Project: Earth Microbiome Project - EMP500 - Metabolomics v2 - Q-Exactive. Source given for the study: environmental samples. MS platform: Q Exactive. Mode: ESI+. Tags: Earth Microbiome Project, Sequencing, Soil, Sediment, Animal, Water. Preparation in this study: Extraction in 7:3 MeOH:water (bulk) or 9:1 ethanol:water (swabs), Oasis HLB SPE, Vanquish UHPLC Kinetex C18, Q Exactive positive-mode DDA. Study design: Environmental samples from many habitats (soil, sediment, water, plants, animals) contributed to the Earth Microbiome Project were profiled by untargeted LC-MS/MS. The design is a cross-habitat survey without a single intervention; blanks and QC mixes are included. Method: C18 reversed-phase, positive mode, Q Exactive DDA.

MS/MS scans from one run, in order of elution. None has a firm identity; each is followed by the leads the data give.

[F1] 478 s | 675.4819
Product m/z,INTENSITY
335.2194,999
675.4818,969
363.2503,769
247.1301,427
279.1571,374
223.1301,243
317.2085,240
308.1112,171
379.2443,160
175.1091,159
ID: Candidate ion formulas, none certain: C38H68NaO8+ (91% of fragment height). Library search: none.

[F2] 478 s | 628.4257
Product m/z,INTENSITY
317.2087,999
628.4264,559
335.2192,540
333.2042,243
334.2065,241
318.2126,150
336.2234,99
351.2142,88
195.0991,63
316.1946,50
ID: Tentative composition C36H60NaO7+. The selected precursor is its M+1 isotope peak.

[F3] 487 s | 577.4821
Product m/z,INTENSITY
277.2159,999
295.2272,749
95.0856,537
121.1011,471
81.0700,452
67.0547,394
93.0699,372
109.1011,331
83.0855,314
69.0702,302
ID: Tentative composition C36H65O5+. The call may need more than this one scan.
Assigned peaks: 295.2272 C18H31O3+ | 277.2159 C18H29O2+ | 109.1011 C8H13+ | 95.0856 C7H11+ | 93.0699 C7H9+ | 83.0855 C6H11+ | 81.0700 C6H9+ | 69.0702 C5H9+ | 67.0547 C5H7+

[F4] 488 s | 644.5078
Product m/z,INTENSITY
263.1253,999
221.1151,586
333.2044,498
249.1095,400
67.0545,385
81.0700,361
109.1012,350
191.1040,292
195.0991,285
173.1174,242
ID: Tentative composition C36H70NO8+. This ion alone may not settle the call.
Assigned peaks: 173.1174 C9H17O3+ | 109.1012 C8H13+ | 81.0700 C6H9+ | 67.0545 C5H7+

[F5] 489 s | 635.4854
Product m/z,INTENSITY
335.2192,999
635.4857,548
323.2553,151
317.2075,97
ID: Ion C36H68NaO7+, likely [M+Na]+ of C36H68O7; structure open. This scan alone may not settle the call.
Assigned peaks: 635.4857 precursor | 335.2192 C18H32NaO4+ | 323.2553 C18H36NaO3+

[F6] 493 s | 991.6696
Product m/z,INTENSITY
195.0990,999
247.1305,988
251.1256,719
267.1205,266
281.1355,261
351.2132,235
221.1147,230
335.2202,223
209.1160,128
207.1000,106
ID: Tentative composition C48H101N2O14P2+. This ion alone may not settle the call.

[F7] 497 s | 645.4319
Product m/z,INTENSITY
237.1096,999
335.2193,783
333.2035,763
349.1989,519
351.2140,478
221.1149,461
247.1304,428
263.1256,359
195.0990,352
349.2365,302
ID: Tentative composition C36H62NaO8+. This ion alone may not settle the call.
Assigned peaks: 351.2140 C18H32NaO5+ | 349.2365 C21H33O4+ | 349.1989 C18H30NaO5+ | 335.2193 C18H32NaO4+ | 333.2035 C18H30NaO4+ | 263.1256 C13H20NaO4+ | 247.1304 C13H20NaO3+ | 237.1096 C11H18NaO4+ | 221.1149 C11H18NaO3+ | 195.0990 C9H16NaO3+

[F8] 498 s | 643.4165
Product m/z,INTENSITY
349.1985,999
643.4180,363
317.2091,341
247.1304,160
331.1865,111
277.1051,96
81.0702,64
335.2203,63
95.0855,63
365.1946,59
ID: Fragments with one fitting formula: 95.0855 C7H11+, 81.0702 C6H9+. Formula: undetermined. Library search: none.

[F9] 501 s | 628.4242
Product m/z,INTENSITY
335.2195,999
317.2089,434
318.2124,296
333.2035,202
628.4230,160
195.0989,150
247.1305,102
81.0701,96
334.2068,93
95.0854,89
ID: Fragments with one fitting formula: 95.0854 C7H11+, 81.0701 C6H9+. Formula: undetermined. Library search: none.

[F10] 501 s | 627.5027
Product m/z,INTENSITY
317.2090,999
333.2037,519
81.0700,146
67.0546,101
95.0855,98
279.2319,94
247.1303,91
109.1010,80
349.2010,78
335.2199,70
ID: Fragments with one fitting formula: 109.1010 C8H13+, 95.0855 C7H11+, 81.0700 C6H9+, 67.0546 C5H7+. Formula: undetermined. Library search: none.

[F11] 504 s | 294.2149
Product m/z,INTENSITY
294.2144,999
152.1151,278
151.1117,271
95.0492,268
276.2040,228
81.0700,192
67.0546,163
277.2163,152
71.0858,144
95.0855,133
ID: The ion is C18H29O3+. The selected precursor is its M+1 isotope peak.

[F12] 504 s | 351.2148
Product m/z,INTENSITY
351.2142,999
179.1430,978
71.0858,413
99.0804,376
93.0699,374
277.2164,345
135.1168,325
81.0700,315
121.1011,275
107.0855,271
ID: Tentative composition C18H32NaO5+.
Assigned peaks: 351.2142 precursor | 277.2164 C18H29O2+ (H3NaO3 lost) | 179.1430 C12H19O+ | 135.1168 C10H15+ | 107.0855 C8H11+ | 99.0804 C6H11O+ | 93.0699 C7H9+ | 81.0700 C6H9+ | 71.0858 C5H11+

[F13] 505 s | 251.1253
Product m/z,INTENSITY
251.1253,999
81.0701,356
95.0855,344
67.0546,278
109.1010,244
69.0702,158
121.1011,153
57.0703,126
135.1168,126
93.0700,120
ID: Ion C12H20NaO4+, likely [M+Na]+ of C12H20O4; structure open.
Assigned peaks: 251.1253 precursor | 135.1168 C10H15+ | 109.1010 C8H13+ | 95.0855 C7H11+ | 93.0700 C7H9+ | 81.0701 C6H9+ | 69.0702 C5H9+ | 67.0546 C5H7+ | 57.0703 C4H9+

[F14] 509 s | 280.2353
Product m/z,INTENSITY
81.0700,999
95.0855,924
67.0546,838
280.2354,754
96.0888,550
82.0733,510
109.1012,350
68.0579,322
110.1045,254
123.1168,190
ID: The ion is C18H31O2+. The selected precursor is its M+1 isotope peak.

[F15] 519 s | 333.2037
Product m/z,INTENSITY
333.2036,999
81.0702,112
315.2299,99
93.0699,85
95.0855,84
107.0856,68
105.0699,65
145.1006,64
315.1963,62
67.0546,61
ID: Tentative composition C18H30NaO4+.
Structure candidates for C18H30O4 [M+Na]+, most likely first: Sterebin A, CC(=O)C=CC1C(C)(O)C(O)C(O)C2C(C)(C)CCCC21C, p=10% | other, p=90%
Assigned peaks: 333.2036 precursor | 145.1006 C11H13+ | 107.0856 C8H11+ | 105.0699 C8H9+ | 95.0855 C7H11+ | 93.0699 C7H9+ | 81.0702 C6H9+ | 67.0546 C5H7+

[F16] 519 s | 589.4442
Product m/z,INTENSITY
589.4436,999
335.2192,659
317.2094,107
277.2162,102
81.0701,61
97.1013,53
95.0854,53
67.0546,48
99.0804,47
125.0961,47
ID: Fragments with one fitting formula: 125.0961 C8H13O+, 99.0804 C6H11O+, 97.1013 C7H13+, 95.0854 C7H11+, 81.0701 C6H9+, 67.0546 C5H7+. Candidate ion formulas, none certain: C34H62NaO6+ (100% of fragment height). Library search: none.

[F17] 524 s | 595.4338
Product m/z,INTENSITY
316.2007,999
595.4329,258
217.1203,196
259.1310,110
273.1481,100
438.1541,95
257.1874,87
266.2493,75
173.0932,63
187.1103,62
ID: Tentative composition C36H60NaO5+. This ion alone may not settle the call.
Assigned peaks: 595.4329 precursor | 316.2007 C18H29NaO3+• | 273.1481 C17H21O3+ | 259.1310 C14H20NaO3+ | 257.1874 C16H26NaO+ | 217.1203 C12H18NaO2+ | 173.0932 C10H14NaO+

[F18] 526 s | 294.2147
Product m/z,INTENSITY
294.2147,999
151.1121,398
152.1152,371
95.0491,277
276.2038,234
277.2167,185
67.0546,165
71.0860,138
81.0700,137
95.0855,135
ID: The ion is C18H29O3+. The selected precursor is its M+1 isotope peak.

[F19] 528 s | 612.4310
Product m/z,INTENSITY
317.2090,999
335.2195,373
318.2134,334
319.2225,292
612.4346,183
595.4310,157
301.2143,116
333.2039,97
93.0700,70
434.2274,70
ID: Tentative composition C36H60NaO6+. The selected precursor is its M+1 isotope peak.

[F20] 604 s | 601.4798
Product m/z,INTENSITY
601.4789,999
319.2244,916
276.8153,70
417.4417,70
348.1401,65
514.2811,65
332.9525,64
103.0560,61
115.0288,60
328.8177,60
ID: Tentative composition C36H66NaO5+.
Assigned peaks: 601.4789 precursor | 319.2244 C18H32NaO3+

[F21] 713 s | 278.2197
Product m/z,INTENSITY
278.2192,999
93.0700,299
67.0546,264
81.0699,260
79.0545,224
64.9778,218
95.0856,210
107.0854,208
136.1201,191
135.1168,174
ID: Tentatively the lipid FA 18:3;O (C18H30O3, [M+H-H2O]+). The selected precursor is its M+1 isotope peak.

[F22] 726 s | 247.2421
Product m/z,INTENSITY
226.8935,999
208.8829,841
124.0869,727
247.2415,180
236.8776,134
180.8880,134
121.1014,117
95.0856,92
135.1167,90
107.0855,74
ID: Tentative composition C18H31+. Much of the strong signal is not assigned to this ion.

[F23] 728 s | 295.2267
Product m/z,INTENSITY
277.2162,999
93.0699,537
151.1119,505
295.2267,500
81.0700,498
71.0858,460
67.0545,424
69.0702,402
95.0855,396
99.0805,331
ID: Tentatively the lipid FA 18:3;O (C18H30O3, [M+H]+).
Assigned peaks: 295.2267 precursor | 277.2162 C18H29O2+ (H2O lost) | 151.1119 C10H15O+ | 99.0805 C6H11O+ | 95.0855 C7H11+ | 93.0699 C7H9+ | 81.0700 C6H9+ | 71.0858 C5H11+ | 69.0702 C5H9+ | 67.0545 C5H7+

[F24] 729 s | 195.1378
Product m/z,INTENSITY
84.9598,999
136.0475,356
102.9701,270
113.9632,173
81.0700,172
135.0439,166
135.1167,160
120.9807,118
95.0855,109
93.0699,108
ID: The ion is C12H19O2+. Much of the strong signal is not assigned to this ion.

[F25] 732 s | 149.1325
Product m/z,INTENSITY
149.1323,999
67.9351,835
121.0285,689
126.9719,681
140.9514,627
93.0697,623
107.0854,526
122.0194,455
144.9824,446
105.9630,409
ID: Tentative composition C11H17+.

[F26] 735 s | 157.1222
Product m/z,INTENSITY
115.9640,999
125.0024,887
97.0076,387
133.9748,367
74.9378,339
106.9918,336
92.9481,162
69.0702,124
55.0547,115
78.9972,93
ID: Tentative composition C9H17O2+. This ion alone may not settle the call. Much of the strong signal is not assigned to this ion.

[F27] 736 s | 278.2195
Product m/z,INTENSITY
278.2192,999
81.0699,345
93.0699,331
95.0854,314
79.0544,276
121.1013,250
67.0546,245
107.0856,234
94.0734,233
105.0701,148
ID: Tentatively the lipid FA 18:3;O (C18H30O3, [M+H-H2O]+). The selected precursor is its M+1 isotope peak.

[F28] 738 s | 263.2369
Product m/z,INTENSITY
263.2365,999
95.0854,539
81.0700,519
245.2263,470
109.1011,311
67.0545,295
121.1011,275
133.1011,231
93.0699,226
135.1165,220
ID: The ion is C18H31O+.
Assigned peaks: 263.2365 precursor | 245.2263 C18H29+ (H2O lost) | 135.1165 C10H15+ | 109.1011 C8H13+ | 95.0854 C7H11+ | 93.0699 C7H9+ | 81.0700 C6H9+ | 67.0545 C5H7+

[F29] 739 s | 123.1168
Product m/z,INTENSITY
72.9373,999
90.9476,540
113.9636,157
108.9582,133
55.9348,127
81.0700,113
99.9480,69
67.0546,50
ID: Tentative composition C9H15+. The call may need more than this one scan. Much of the strong signal is not assigned to this ion.

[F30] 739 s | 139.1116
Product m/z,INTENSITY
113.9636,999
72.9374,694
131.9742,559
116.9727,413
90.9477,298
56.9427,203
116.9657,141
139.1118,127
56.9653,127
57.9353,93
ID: Tentative composition C9H15O+. Much of the strong signal is not assigned to this ion.

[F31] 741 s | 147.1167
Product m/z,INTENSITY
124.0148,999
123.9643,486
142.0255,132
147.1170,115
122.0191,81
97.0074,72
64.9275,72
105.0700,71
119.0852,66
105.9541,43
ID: The ion is C11H15+. May be an in-source fragment. Much of the strong signal is not assigned to this ion.

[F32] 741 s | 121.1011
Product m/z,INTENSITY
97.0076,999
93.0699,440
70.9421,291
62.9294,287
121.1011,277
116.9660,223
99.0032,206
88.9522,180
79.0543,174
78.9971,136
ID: Tentative composition C9H13+. This ion alone may not settle the call. Much of the strong signal is not assigned to this ion.
